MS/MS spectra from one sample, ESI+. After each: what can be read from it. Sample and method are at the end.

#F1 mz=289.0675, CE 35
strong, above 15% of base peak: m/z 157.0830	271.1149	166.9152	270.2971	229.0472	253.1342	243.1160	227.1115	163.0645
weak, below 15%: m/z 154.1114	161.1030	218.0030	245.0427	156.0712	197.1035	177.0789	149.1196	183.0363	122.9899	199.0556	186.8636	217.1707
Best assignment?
Neutral losses: C2H4O2 to 229.0472. RT = 24.4 min

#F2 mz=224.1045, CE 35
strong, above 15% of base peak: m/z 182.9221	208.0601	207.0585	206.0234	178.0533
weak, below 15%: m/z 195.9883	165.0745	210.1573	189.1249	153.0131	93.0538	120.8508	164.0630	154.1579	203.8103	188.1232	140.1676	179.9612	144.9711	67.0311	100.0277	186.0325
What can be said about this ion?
Ion formula probably C8H19NO4P+. This ion alone may not settle the call. Some main peaks are unassigned, so the spectrum may be mixed. RT = 24.8 min

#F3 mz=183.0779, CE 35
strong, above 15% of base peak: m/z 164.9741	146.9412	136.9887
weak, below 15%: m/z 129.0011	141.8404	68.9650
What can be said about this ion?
Ion formula probably C6H16O4P+. This scan alone may not settle the call. Some main peaks are unassigned, so the spectrum may be mixed. The spectrum may be mixed. RT = 24.5 min

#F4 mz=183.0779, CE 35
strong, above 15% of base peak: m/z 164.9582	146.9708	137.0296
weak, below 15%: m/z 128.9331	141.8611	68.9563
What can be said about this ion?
Ion formula probably C6H16O4P+. Some main peaks are unassigned, so the spectrum may be mixed. The spectrum may be mixed. RT = 25.0 min

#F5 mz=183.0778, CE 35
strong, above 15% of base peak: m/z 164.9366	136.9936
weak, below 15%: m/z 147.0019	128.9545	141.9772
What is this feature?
Ion formula probably C6H16O4P+. This scan alone may not settle the call. Some main peaks are unassigned, so the spectrum may be mixed. The spectrum may be mixed. RT = 24.6 min

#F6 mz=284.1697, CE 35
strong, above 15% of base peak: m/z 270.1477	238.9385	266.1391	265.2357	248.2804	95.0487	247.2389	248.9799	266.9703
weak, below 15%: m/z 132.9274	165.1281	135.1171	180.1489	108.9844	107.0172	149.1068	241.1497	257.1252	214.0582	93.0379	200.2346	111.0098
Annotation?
Unassigned. RT = 24.8 min

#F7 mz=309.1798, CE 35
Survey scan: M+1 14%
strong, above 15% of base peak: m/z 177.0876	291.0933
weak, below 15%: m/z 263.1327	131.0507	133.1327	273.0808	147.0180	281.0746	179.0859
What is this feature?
Formula candidates: C16H25N2O4+ 0.23. RT = 25.2 min

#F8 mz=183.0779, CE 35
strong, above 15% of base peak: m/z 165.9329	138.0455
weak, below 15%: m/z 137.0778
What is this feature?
Ion formula probably C6H16O4P+. Some main peaks are unassigned, so the spectrum may be mixed. The spectrum may be mixed. RT = 24.7 min

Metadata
Listed for the study as a whole: Petroselinum crispum, blank sample
Acquired on: LTQ-FT (Thermo Fisher Scientific)
Run details: treatment: greenhouse grown, 15N labeled; cultivar: Paramount; tissue: shoot
Title: LC-MS analysis of parsley
